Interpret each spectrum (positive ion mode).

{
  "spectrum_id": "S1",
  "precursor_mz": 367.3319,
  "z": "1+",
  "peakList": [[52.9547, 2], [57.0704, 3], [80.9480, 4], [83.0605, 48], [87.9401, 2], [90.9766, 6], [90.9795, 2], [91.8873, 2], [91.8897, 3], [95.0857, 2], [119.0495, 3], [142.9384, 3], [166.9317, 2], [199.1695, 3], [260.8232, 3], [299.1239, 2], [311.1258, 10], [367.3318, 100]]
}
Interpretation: Ion C22H43N2O2+, likely [M+H]+ of C22H42N2O2; structure open. Confidence 0.80. Eluted at 5.2 min.
Fragment ions: 367.3318 C22H43N2O2+ precursor; 199.1695 C12H23O2+; 119.0495 C8H7O+; 95.0857 C7H11+; 83.0605 C4H7N2+; 57.0704 C4H9+

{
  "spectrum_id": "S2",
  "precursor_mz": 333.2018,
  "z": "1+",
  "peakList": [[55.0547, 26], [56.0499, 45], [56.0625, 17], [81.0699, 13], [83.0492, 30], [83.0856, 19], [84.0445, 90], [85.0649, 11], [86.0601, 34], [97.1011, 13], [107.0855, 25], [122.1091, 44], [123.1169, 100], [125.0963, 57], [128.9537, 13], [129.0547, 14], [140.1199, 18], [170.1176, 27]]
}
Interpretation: Tentative composition C15H29N2O6+. This ion alone may not settle the call. Confidence 0.69. Eluted at 5.1 min.
Fragment ions: 170.1176 C9H16NO2+; 129.0547 C6H9O3+; 125.0963 C8H13O+; 123.1169 C9H15+; 107.0855 C8H11+; 97.1011 C7H13+; 86.0601 C4H8NO+; 85.0649 C5H9O+; 84.0445 C4H6NO+; 83.0856 C6H11+; 83.0492 C5H7O+; 81.0699 C6H9+; 56.0499 C3H6N+; 55.0547 C4H7+

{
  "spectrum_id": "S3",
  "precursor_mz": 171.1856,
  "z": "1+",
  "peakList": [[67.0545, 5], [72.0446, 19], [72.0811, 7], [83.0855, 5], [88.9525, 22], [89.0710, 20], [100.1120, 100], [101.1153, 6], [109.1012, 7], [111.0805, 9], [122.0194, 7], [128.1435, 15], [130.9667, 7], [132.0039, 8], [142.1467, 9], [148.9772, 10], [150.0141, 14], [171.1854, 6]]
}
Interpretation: Ion C10H23N2+, likely [M+H]+ of C10H22N2; structure open. Confidence 0.84. Eluted at 5.1 min.
Fragment ions: 171.1854 C10H23N2+ precursor; 128.1435 C8H18N+ (C2H5N lost); 100.1120 C6H14N+ (C4H9N lost); 83.0855 C6H11+ (C4H12N2 lost); 72.0811 C4H10N+ (C6H13N lost); 67.0545 C5H7+

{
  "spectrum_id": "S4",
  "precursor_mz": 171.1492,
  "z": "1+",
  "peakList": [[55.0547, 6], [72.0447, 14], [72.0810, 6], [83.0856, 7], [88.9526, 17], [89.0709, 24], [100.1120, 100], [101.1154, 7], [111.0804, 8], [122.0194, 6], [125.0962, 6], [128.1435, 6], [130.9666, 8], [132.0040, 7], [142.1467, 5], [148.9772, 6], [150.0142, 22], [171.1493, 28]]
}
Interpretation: Ion C9H19N2O+, likely [M+H]+ of C9H18N2O; structure open. Confidence 0.84. Eluted at 5.2 min.
Fragment ions: 171.1493 C9H19N2O+ precursor; 128.1435 C8H18N+ (HNCO lost); 125.0962 C8H13O+ (CH6N2 lost); 111.0804 C7H11O+ (C2H8N2 lost); 100.1120 C6H14N+ (C3H5NO lost); 89.0709 C3H9N2O+ (C6H10 lost); 83.0856 C6H11+ (C3H8N2O lost); 72.0810 C4H10N+ (C5H9NO lost); 72.0447 C3H6NO+ (C6H13N lost); 55.0547 C4H7+

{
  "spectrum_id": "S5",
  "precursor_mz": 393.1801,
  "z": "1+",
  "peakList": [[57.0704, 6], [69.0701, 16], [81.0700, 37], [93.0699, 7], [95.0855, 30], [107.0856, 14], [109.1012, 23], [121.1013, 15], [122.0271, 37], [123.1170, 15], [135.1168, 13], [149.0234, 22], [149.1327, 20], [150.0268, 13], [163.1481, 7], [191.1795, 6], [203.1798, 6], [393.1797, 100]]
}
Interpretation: Tentative composition C19H31NaO5P+. This ion alone may not settle the call. Confidence 0.71. Eluted at 5.3 min.
Fragment ions: 393.1797 C19H31NaO5P+ precursor; 203.1798 C15H23+; 191.1795 C14H23+; 163.1481 C12H19+; 149.1327 C11H17+; 135.1168 C10H15+; 123.1170 C9H15+; 121.1013 C9H13+; 109.1012 C8H13+; 107.0856 C8H11+; 95.0855 C7H11+; 93.0699 C7H9+; 81.0700 C6H9+; 69.0701 C5H9+; 57.0704 C4H9+

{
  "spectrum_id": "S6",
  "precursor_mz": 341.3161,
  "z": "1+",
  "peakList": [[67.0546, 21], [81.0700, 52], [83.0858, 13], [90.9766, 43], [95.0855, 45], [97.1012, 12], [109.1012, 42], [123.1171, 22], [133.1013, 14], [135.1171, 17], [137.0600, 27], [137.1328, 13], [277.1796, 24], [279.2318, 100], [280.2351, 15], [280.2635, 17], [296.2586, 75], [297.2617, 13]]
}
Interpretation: Tentative composition C20H41N2O2+. A better scan would help confirm this. Confidence 0.79. Eluted at 5.3 min.
Fragment ions: 296.2586 C18H34NO2+ (C2H7N lost); 280.2635 C18H34NO+ (C2H7NO lost); 137.1328 C10H17+; 137.0600 C8H9O2+; 135.1171 C10H15+; 133.1013 C10H13+; 123.1171 C9H15+; 109.1012 C8H13+; 97.1012 C7H13+; 95.0855 C7H11+; 83.0858 C6H11+; 81.0700 C6H9+; 67.0546 C5H7+

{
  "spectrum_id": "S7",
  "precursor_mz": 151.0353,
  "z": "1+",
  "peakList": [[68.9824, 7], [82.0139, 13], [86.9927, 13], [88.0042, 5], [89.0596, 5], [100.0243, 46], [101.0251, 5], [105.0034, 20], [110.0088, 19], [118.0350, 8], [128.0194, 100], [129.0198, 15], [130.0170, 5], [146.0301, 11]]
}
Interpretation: Likely magnesium adduct ion: MgC5H7N2O2+. Confidence 0.79. Eluted at 5.0 min.

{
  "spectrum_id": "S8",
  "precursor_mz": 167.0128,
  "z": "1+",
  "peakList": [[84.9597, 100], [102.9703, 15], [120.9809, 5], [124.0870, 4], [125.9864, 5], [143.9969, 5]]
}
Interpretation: Reads as inorganic or metal-containing ion. Confidence 0.80. Eluted at 5.1 min.

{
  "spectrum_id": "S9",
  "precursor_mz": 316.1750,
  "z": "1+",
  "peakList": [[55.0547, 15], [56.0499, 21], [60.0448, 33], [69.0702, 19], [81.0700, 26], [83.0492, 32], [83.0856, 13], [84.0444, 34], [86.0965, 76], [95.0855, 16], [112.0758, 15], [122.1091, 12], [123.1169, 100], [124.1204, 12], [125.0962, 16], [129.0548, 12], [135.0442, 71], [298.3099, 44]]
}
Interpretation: Tentative composition C15H26NO6+. Confidence 0.78. Eluted at 5.2 min.
Fragment ions: 135.0442 C8H7O2+; 129.0548 C6H9O3+; 125.0962 C8H13O+; 123.1169 C9H15+; 112.0758 C6H10NO+; 95.0855 C7H11+; 86.0965 C5H12N+; 84.0444 C4H6NO+; 83.0856 C6H11+; 83.0492 C5H7O+; 81.0700 C6H9+; 69.0702 C5H9+; 60.0448 C2H6NO+; 56.0499 C3H6N+; 55.0547 C4H7+

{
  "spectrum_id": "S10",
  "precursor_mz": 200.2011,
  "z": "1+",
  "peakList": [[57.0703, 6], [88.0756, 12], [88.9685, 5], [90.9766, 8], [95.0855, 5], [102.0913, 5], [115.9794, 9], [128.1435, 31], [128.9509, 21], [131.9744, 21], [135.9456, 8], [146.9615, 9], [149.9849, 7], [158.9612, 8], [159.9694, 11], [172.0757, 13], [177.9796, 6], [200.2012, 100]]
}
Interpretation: Tentative composition C12H26NO+. Eluted at 5.2 min.

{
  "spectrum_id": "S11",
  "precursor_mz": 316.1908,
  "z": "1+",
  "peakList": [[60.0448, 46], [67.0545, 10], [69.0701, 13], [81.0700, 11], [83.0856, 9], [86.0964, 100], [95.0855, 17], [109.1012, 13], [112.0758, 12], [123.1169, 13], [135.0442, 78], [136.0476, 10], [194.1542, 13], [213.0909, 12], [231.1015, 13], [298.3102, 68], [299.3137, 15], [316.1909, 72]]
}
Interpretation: [M+H]+ of C19H25NO3; best candidate, uncertain: piperettine, O=C(CCCCC=Cc1ccc2c(c1)OCO2)N1CCCCC1. Confidence 0.59. Eluted at 5.1 min.
Fragment ions: 316.1909 C19H26NO3+ precursor; 231.1015 C14H15O3+ (C5H11N lost); 213.0909 C14H13O2+; 194.1542 C12H20NO+; 135.0442 C8H7O2+; 123.1169 C9H15+; 112.0758 C6H10NO+; 109.1012 C8H13+; 95.0855 C7H11+; 86.0964 C5H12N+; 83.0856 C6H11+; 81.0700 C6H9+; 69.0701 C5H9+; 67.0545 C5H7+; 60.0448 C2H6NO+
Ranked candidates for C19H25NO3 [M+H]+: piperettine, O=C(CCCCC=Cc1ccc2c(c1)OCO2)N1CCCCC1 (59%); something else (41%)

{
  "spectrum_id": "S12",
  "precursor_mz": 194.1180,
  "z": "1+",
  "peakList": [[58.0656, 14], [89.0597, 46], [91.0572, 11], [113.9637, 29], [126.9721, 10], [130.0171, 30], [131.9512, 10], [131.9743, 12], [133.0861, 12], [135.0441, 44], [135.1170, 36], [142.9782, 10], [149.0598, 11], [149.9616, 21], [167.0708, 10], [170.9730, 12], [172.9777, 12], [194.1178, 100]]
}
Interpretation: Tentative composition C11H16NO2+. A better scan would help confirm this. Eluted at 5.1 min.

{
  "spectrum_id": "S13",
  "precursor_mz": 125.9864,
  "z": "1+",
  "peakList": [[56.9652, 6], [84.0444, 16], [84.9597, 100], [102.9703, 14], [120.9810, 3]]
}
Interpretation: Likely calcium adduct ion: CaC3H4NO2+. Confidence 0.65. Eluted at 5.2 min.

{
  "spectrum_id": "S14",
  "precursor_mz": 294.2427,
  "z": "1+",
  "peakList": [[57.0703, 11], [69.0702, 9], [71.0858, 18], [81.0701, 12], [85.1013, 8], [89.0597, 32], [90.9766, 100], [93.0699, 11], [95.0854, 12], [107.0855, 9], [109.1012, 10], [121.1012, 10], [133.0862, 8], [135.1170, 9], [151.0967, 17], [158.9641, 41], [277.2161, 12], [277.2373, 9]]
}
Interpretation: The ion is C18H32NO2+. Some main peaks are unassigned, so the spectrum may be mixed. Eluted at 5.1 min.

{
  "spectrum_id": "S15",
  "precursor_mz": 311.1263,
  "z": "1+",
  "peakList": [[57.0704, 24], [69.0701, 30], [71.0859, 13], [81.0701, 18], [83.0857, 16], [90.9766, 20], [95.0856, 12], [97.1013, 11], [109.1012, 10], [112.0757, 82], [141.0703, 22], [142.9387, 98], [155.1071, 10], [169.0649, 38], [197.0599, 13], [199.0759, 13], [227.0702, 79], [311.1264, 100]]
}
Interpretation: Small ions: 155.1071 C9H15O2+, 141.0703 C11H9+, 112.0757 C6H10NO+, 109.1012 C8H13+, 97.1013 C7H13+, 95.0856 C7H11+, 83.0857 C6H11+, 81.0701 C6H9+, 71.0859 C5H11+, 69.0701 C5H9+, 57.0704 C4H9+. Eluted at 5.1 min.

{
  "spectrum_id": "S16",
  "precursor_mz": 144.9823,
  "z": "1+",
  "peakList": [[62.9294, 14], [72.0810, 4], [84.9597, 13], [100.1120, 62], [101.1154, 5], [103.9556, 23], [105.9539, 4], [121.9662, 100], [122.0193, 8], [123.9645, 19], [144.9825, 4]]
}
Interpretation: Reads as inorganic or metal-containing ion. A better scan would help confirm this. Confidence 0.78. Eluted at 5.1 min.

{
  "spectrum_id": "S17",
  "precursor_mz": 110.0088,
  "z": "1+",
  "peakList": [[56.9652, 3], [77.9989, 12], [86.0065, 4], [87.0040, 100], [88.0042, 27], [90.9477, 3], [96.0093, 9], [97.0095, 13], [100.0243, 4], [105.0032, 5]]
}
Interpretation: Likely magnesium adduct ion: MgC3H4NO2+. Confidence 0.94. Eluted at 5.1 min.

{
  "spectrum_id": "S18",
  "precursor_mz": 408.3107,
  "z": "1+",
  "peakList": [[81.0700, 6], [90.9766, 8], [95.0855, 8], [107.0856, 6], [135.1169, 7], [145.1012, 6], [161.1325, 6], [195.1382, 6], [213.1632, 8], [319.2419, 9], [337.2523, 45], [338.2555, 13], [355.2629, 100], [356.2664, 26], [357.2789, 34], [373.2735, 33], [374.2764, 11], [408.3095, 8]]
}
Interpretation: [M+NH4]+ of C24H38O4; a weak lead is 7alpha-hydroxy-3-oxo-5beta-cholan-24-oate, CC(CCC(=O)O)C1CCC2C3C(O)CC4CC(=O)CCC4(C)C3CCC12C or something close to it. Likely class: Steroids and steroid derivatives. Confidence 0.68. Eluted at 5.0 min.
Fragment ions: 408.3095 C24H42NO4+ precursor; 373.2735 C24H37O3+ (H2O + NH3 lost); 355.2629 C24H35O2+ (2 H2O + NH3 lost); 337.2523 C24H33O+ (H9NO3 lost); 319.2419 C24H31+ (H11NO4 lost); 213.1632 C16H21+; 195.1382 C12H19O2+; 161.1325 C12H17+; 145.1012 C11H13+; 135.1169 C10H15+; 107.0856 C8H11+; 95.0855 C7H11+; 81.0700 C6H9+
Ranked candidates for C24H38O4 [M+NH4]+: 7alpha-hydroxy-3-oxo-5beta-cholan-24-oate, CC(CCC(=O)O)C1CCC2C3C(O)CC4CC(=O)CCC4(C)C3CCC12C (41%); 12alpha-hydroxy-3-oxo-5beta-cholan-24-oate, CC(CCC(=O)O)C1CCC2C3CCC4CC(=O)CCC4(C)C3CC(O)C12C (24%); 3beta-Hydroxy-11-oxo-5beta-cholan-24-oic Acid, CC(CCC(=O)O)C1CCC2C3CCC4CC(O)CCC4(C)C3C(=O)CC12C (6%); CC(CCC(=O)O)C1CCC2C3CC(=O)C4CC(O)CCC4(C)C3CCC12C (5%); something else (24%)

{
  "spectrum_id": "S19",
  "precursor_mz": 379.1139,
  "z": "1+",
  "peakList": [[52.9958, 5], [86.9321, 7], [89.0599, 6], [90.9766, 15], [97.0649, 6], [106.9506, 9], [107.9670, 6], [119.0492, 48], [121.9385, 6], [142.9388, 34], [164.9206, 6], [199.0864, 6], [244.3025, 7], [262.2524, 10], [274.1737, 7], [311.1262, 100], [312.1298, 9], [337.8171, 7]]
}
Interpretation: Small ions: 97.0649 C6H9O+, 89.0599 C4H9O2+. Eluted at 5.2 min.

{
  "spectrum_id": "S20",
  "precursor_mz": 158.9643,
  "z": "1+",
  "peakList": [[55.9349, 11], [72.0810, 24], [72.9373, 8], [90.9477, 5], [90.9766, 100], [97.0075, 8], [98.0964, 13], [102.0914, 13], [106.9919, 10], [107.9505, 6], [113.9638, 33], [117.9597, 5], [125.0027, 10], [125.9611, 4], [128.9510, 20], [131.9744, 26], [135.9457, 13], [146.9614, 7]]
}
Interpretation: Reads as inorganic or metal-containing ion. Confidence 0.80. Eluted at 5.2 min.

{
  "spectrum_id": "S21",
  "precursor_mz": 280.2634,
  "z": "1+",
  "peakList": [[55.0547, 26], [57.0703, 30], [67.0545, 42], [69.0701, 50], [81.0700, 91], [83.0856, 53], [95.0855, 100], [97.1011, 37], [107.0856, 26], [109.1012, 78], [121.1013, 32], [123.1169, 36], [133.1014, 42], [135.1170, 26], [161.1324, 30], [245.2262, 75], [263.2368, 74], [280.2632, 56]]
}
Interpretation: The ion is C18H34NO+. Confidence 1.00. Eluted at 5.2 min.
Fragment ions: 280.2632 C18H34NO+ precursor; 263.2368 C18H31O+ (NH3 lost); 245.2262 C18H29+ (H2O + NH3 lost); 135.1170 C10H15+; 133.1014 C10H13+; 123.1169 C9H15+; 121.1013 C9H13+; 109.1012 C8H13+; 107.0856 C8H11+; 97.1011 C7H13+; 95.0855 C7H11+; 83.0856 C6H11+; 81.0700 C6H9+; 69.0701 C5H9+; 67.0545 C5H7+; 57.0703 C4H9+; 55.0547 C4H7+

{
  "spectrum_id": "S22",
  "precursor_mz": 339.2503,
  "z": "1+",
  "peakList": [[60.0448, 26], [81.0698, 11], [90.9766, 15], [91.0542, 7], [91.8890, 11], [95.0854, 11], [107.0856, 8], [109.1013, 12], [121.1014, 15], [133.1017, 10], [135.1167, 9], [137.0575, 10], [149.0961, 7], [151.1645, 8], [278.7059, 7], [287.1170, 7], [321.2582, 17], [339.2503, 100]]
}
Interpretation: Tentative composition C18H36NaO4+. A better scan would help confirm this. Eluted at 5.0 min.

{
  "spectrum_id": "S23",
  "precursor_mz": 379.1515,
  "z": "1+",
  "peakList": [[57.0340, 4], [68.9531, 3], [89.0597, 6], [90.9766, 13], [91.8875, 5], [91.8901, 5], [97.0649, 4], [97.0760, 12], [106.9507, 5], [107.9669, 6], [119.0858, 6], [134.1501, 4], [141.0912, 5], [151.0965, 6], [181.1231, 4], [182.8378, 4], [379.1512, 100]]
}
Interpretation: Tentative composition C21H24NaO5+. A better scan would help confirm this. Eluted at 5.0 min.

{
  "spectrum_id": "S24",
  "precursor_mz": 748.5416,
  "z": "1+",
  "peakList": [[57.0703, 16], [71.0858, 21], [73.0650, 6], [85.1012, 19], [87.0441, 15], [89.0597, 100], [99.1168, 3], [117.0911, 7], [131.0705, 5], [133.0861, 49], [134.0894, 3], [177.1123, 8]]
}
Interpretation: [M+NH4]+ of C36H74O14; a weak lead is CCCCCCCCCCOCCOCCOCCOCCOCCOCCOCCOCCOCCOCCOCCOCCOCCO or something close to it. Likely class: Organooxygen compounds. Confidence 0.60. Eluted at 5.3 min.
Fragment ions: 177.1123 C8H17O4+; 133.0861 C6H13O3+; 131.0705 C6H11O3+; 117.0911 C6H13O2+; 89.0597 C4H9O2+; 87.0441 C4H7O2+; 85.1012 C6H13+; 73.0650 C4H9O+; 71.0858 C5H11+; 57.0703 C4H9+
Ranked candidates for C36H74O14 [M+NH4]+: CCCCCCCCCCOCCOCCOCCOCCOCCOCCOCCOCCOCCOCCOCCOCCOCCO (60%); something else (40%)

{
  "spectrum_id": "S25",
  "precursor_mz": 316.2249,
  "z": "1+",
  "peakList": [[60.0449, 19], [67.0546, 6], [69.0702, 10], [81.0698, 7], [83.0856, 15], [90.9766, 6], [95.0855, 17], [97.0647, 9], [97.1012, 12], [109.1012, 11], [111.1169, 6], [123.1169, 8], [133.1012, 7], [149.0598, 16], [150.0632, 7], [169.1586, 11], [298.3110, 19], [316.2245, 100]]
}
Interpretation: The ion is C18H31NNaO2+. This ion alone may not settle the call. Confidence 0.98. Eluted at 5.0 min.
Fragment ions: 316.2245 C18H31NNaO2+ precursor; 169.1586 C11H21O+; 149.0598 C9H9O2+; 133.1012 C10H13+; 123.1169 C9H15+; 111.1169 C8H15+; 109.1012 C8H13+; 97.1012 C7H13+; 97.0647 C6H9O+; 95.0855 C7H11+; 83.0856 C6H11+; 81.0698 C6H9+; 69.0702 C5H9+; 67.0546 C5H7+; 60.0449 C2H6NO+

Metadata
Organism: Homo sapiens
MS platform: Q Exactive
Material: stool
Clinical group: schizophrenia
Method: positive mode, Q Exactive
Project: Schizophrenia and aging study
Repository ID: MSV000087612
